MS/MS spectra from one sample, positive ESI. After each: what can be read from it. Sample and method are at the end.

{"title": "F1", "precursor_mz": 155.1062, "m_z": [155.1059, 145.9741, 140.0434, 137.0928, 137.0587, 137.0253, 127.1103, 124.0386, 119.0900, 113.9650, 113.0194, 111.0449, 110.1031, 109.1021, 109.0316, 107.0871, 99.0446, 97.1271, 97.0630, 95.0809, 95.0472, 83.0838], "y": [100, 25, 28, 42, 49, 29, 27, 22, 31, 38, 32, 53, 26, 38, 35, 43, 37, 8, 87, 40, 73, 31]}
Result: Best ion formula, uncertain: C9H15O2+. Much of the strong signal is not assigned to this ion. Retention time: 1.5 min.

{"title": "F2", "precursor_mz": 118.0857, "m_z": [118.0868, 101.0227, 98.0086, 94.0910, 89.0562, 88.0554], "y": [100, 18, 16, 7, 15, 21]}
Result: Best ion formula, uncertain: C5H12NO2+. This scan alone may not settle the call. Retention time: 1.6 min.

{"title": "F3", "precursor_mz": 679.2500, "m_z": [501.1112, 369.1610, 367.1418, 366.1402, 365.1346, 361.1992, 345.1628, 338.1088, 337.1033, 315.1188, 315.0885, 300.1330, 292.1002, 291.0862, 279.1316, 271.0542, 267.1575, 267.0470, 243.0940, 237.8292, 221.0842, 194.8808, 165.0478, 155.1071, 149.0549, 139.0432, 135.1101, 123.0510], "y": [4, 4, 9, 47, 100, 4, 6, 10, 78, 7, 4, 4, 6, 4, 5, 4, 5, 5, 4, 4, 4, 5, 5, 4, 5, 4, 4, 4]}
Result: Tentative formulas, best first: C33H40N2NaO12+, score 0.09. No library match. Retention time: 2.1 min.

{"title": "F4", "precursor_mz": 209.0795, "m_z": [209.0795, 204.2110, 194.0574, 193.1202, 191.0727, 183.1443, 178.0638, 175.1497, 173.1115, 173.0932, 171.0609, 169.1223, 158.1620, 153.0900, 151.1113, 149.0972, 149.0606, 142.8567, 137.0555, 119.1095, 117.0875, 109.0660, 109.0398, 105.0332, 103.0508, 99.0438, 97.0644, 95.0486], "y": [100, 7, 7, 11, 6, 7, 8, 7, 8, 7, 9, 16, 8, 30, 7, 8, 86, 6, 6, 9, 6, 9, 6, 48, 6, 15, 7, 7], "assignment": ["C9H14NaO4+ (precursor)", "", "", "", "", "", "", "", "", "", "", "", "", "", "", "", "C9H9O2+ loss of H5NaO2", "", "", "", "", "", "", "C7H5O+ loss of C2H9NaO3", "", "C5H7O2+ loss of C4H7NaO2", "C6H9O+ loss of C3H5NaO3", "C6H7O+ loss of C3H7NaO3"]}
Result: Best ion formula, uncertain: C9H14NaO4+. This scan alone may not settle the call. Confidence 0.82. Retention time: 2.3 min.

{"title": "F5", "precursor_mz": 237.1114, "m_z": [237.1105, 221.1183, 220.1342, 220.1050, 219.1007, 217.0759, 216.1640, 209.1550, 201.1265, 201.0933, 190.0930, 189.0885, 186.0669, 184.1411, 175.0937, 175.0716, 174.0669, 163.0772, 161.0974, 147.0762, 141.0723, 139.9000, 132.0910, 129.0541, 120.0798, 109.0669, 105.0359, 97.0742], "y": [22, 8, 5, 10, 100, 5, 5, 10, 5, 13, 6, 27, 8, 5, 5, 14, 22, 8, 16, 5, 5, 5, 5, 6, 8, 11, 9, 5], "assignment": ["C13H17O4+ (precursor)", "", "", "", "C13H15O3+ loss of H2O", "", "", "", "", "", "", "", "", "", "", "", "C11H10O2+•", "", "", "", "", "", "", "C6H9O3+ loss of C7H8O", "", "", "", ""]}
Result: Best ion formula, uncertain: C13H17O4+. This ion alone may not settle the call. Confidence 0.76. Retention time: 2.8 min.

{"title": "F6", "precursor_mz": 331.1547, "m_z": [331.1547, 329.2151, 314.1526, 313.1451, 288.1283, 287.1288, 285.1131, 281.1198, 255.1015, 254.1243, 253.1236, 253.0886, 227.1077, 225.0922, 223.0741, 209.1134, 195.0789, 189.0906, 174.0644, 163.0768, 157.0627, 156.1074, 151.0765, 151.0410, 150.0651, 149.0606, 137.0601, 105.0330], "y": [10, 15, 5, 18, 7, 32, 16, 8, 10, 5, 13, 8, 5, 6, 6, 6, 5, 10, 5, 5, 6, 6, 28, 7, 6, 100, 14, 9], "assignment": ["C19H23O5+ (precursor)", "", "", "C19H21O4+ loss of H2O", "", "C17H19O4+ loss of C2H4O", "C17H17O4+ loss of C2H6O", "", "C16H15O3+ loss of C3H8O2", "", "C17H17O2+ loss of C2H6O3", "", "C15H15O2+ loss of C4H8O3", "C15H13O2+ loss of C4H10O3", "", "", "", "C12H13O2+ loss of C7H10O3", "", "", "", "", "", "", "", "C9H9O2+ loss of C10H14O3", "C8H9O2+ loss of C11H14O3", "C7H5O+"]}
Result: C19H23O5+; most likely C19H22O5 as [M+H]+. No structure assigned. Confidence 0.84. Retention time: 2.9 min.

{"title": "F7", "precursor_mz": 392.1930, "m_z": [392.1923, 390.1948, 361.1645, 341.3949, 268.0743, 261.1537, 260.1503, 251.0656, 242.1421, 221.1177, 219.1035, 214.1085, 209.1127, 196.1026, 195.1025, 193.0862, 192.0771, 185.1189, 177.0913, 172.0605, 167.0730, 163.0737, 160.0651, 137.0615, 127.0812, 120.0861, 107.0809, 88.0163], "y": [37, 4, 11, 4, 4, 12, 100, 3, 4, 5, 4, 4, 6, 4, 7, 11, 4, 6, 12, 4, 6, 8, 5, 7, 4, 3, 3, 3], "assignment": ["C18H26N5O5+ (precursor)", "", "", "", "", "", "C13H18N5O+ loss of C5H8O4", "", "", "C13H17O3+ loss of C5H9N5O2", "", "", "C7H17N2O5+ loss of C11H9N3", "", "C11H15O3+ loss of C7H11N5O2", "C11H13O3+ loss of C7H13N5O2", "", "", "C11H13O2+", "C7H10NO4+", "", "", "", "", "", "", "", ""]}
Result: C18H26N5O5+; most likely C18H25N5O5 as [M+H]+. No structure assigned. Class: Purine nucleosides. This scan alone may not settle the call. Confidence 0.89. Retention time: 3.0 min.
Possible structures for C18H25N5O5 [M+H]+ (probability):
- CCCCCC(O)c1cnc2c3ncn(C4OC(CO)C(O)C4O)c3ncn12 (in silico), p=0.16
- CCCCCC(O)C#Cc1nc(N)c2ncn(C3OC(CO)C(O)C3O)c2n1, p=0.09
- none of these, p=0.75

{"title": "F8", "precursor_mz": 607.2753, "m_z": [604.2100, 401.1602, 383.1505, 365.1334, 337.1043, 331.1237, 330.1078, 325.1957, 323.1446, 309.1658, 307.1514, 295.1551, 267.1601, 266.1102, 265.1076, 247.0942, 235.0951, 233.0780, 219.1024, 217.0859, 206.0900, 205.0857, 193.0871, 190.0638, 181.0483, 173.0614, 167.0712, 107.0501], "y": [13, 40, 19, 12, 17, 13, 24, 16, 17, 26, 20, 13, 26, 14, 90, 18, 50, 12, 15, 28, 13, 100, 26, 18, 14, 26, 31, 16], "assignment": ["", "C22H25O7+", "C22H23O6+", "", "", "C11H23O11+", "C18H18O6+•", "C25H25+", "C24H19O+", "", "", "C16H23O5+", "C15H23O4+", "", "C14H17O5+", "", "C13H15O4+", "", "C13H15O3+", "C13H13O3+", "", "C12H13O3+", "C11H13O3+", "", "", "", "C9H11O3+", "C7H7O+"]}
Result: C31H43O12+; most likely C31H42O12 as [M+H]+. No structure assigned. Confidence 0.75. Retention time: 3.2 min.

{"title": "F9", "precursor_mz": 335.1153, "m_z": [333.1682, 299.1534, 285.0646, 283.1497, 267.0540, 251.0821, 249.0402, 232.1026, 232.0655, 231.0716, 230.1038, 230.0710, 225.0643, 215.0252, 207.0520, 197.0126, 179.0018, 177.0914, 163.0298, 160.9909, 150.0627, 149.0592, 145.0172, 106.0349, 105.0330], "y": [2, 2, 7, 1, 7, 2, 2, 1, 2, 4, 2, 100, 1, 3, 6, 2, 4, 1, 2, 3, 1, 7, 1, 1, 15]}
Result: Reads as metal adduct ion. Confidence 0.66. Retention time: 3.3 min.

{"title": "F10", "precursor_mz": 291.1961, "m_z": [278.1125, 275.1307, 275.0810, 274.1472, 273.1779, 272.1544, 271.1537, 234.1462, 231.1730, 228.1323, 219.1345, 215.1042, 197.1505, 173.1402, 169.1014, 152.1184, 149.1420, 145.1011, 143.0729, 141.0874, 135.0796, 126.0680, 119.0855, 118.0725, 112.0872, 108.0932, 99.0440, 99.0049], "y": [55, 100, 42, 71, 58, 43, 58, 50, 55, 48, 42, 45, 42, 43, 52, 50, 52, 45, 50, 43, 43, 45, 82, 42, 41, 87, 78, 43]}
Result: Best ion formula, uncertain: C18H27O3+. Much of the strong signal is not assigned to this ion. Retention time: 3.7 min.

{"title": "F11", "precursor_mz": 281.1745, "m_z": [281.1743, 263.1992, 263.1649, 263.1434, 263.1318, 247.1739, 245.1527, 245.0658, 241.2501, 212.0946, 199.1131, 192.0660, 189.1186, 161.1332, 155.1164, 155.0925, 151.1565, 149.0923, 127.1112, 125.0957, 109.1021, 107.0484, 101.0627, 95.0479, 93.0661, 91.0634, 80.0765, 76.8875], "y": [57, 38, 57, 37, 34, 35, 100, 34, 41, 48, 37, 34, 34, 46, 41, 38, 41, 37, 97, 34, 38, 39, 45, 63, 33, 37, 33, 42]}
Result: The ion is C16H25O4+. Much of the strong signal is not assigned to this ion. Retention time: 3.9 min.

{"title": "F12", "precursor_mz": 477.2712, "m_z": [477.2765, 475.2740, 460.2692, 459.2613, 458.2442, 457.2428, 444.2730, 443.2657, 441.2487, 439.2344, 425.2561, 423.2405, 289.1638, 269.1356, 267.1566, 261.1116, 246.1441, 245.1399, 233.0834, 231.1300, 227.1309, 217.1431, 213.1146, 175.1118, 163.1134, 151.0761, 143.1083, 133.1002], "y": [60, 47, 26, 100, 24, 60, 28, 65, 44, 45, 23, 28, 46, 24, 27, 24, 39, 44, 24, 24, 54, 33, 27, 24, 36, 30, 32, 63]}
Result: Neutral losses: H2O to 459.2613, 2 H2O to 441.2487, 3 H2O to 423.2405. Low-mass fragments fit 151.0761 C9H11O2+. Tentative formulas, best first: C24H37N4O6+, score 0.31. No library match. Retention time: 4.3 min.

{"title": "F13", "precursor_mz": 499.2342, "m_z": [497.2963, 497.2275, 497.1993, 481.3166, 465.2601, 463.2890, 461.3256, 437.1785, 392.2595, 291.1931, 267.1935, 263.1647, 263.1100, 262.1123, 261.1096, 259.0959, 245.1378, 221.1359, 209.1227, 189.1189, 175.1089, 173.1354, 165.1261, 165.0888, 146.0929, 127.0747, 111.0817, 89.0590], "y": [5, 13, 19, 8, 6, 7, 5, 7, 5, 5, 6, 5, 5, 21, 100, 10, 5, 5, 8, 7, 10, 5, 6, 6, 9, 8, 5, 6], "assignment": ["", "", "", "", "", "", "", "", "", "C16H28NaO3+", "C14H28NaO3+", "C16H23O3+", "C9H20NaO7+", "", "C13H18NaO4+", "C15H15O4+", "C12H21O5+", "", "", "", "C10H16NaO+", "", "", "C8H14NaO2+", "", "C7H11O2+", "", "C4H9O2+"]}
Result: Best ion formula, uncertain: C26H36NaO8+. This scan alone may not settle the call. Confidence 0.55. Retention time: 4.3 min.

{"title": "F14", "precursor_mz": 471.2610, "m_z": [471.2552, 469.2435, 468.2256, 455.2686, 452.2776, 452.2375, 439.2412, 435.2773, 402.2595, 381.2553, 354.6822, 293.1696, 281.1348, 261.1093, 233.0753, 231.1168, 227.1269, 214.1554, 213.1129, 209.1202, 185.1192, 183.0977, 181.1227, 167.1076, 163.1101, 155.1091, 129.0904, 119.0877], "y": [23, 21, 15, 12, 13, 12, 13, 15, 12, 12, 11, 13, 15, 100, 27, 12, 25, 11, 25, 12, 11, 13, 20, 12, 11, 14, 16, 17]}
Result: Low-mass fragments fit 167.1076 C10H15O2+. Formula: undetermined. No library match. Retention time: 4.5 min.

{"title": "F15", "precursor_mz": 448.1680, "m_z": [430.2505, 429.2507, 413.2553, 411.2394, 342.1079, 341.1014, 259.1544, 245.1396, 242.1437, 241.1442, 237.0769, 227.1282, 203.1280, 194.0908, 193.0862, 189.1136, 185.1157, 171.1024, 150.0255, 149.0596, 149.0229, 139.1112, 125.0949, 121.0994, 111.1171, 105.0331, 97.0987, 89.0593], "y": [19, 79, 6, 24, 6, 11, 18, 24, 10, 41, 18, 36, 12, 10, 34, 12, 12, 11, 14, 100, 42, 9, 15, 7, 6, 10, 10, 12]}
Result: Low-mass fragments fit 171.1024 C9H15O3+, 111.1171 C8H15+, 89.0593 C4H9O2+. Formula: undetermined. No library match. Retention time: 4.7 min.

{"title": "F16", "precursor_mz": 348.2379, "m_z": [331.2103, 329.2239, 320.1436, 315.2206, 314.2043, 313.2005, 310.2062, 295.1966, 294.2149, 293.2083, 247.1333, 221.1211, 213.1148, 211.1259, 190.1149, 189.1124, 179.0782, 171.1002, 158.1095, 153.0909, 143.1083, 127.0758, 125.0944, 109.0659, 107.0827, 102.0664, 97.0998, 81.0704], "y": [30, 8, 9, 9, 36, 100, 9, 11, 8, 9, 8, 9, 9, 13, 12, 68, 9, 32, 8, 9, 16, 14, 37, 8, 21, 8, 11, 8], "assignment": ["C17H31O6+ loss of NH3", "", "", "", "", "C17H29O5+ loss of H2O + NH3", "", "", "", "", "", "", "", "", "", "C9H17O4+ loss of C8H17NO2", "", "", "", "C9H13O2+ loss of C8H21NO4", "", "C7H11O2+", "", "", "", "", "", "C6H9+"]}
Result: Best ion formula, uncertain: C17H34NO6+. This ion alone may not settle the call. Confidence 0.56. Retention time: 4.8 min.

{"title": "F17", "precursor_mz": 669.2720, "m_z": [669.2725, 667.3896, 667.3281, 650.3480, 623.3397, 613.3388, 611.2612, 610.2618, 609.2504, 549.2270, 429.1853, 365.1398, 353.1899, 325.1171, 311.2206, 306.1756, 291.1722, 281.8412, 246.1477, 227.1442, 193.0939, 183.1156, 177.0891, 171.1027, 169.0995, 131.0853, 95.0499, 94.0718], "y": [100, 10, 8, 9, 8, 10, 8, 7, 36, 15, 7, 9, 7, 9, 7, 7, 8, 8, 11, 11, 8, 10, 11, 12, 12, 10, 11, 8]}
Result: Neutral losses: C2H4O2 to 609.2504. Low-mass fragments fit 131.0853 C10H11+, 95.0499 C6H7O+. Formula: undetermined. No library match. Retention time: 4.8 min.

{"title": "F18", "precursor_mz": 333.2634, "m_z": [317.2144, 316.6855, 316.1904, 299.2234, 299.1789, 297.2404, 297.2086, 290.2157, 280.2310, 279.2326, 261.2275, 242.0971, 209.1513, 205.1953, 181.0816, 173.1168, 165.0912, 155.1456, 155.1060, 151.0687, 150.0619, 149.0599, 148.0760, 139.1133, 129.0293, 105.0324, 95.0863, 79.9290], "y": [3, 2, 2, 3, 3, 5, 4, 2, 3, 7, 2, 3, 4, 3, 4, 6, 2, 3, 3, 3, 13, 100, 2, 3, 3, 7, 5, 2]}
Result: Best ion formula, uncertain: C18H37O5+. This scan alone may not settle the call. Retention time: 5.0 min.

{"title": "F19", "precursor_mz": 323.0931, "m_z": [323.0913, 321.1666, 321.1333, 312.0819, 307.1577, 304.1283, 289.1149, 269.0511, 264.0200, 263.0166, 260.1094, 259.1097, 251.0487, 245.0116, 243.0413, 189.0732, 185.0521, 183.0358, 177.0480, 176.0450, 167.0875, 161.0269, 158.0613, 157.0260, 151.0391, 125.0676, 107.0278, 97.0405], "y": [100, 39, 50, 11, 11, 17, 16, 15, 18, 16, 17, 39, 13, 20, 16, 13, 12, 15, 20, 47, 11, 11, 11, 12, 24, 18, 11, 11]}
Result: Neutral losses: C3H9N to 264.0200. Low-mass fragments fit 97.0405 C4H5N2O+. Formula: undetermined. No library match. Retention time: 5.3 min.

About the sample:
Species: Homo sapiens
MS platform: maXis
Preparation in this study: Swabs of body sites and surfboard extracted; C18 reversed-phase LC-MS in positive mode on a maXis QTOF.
Study design: Skin and surface swab metabolomics of surfers sampled, covering body sites and the surfboard. The design compares body site and surfboard across volunteers.
Material: skin swab: Foot
Method: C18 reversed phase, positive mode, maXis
Data set: Surferbiome Ireland
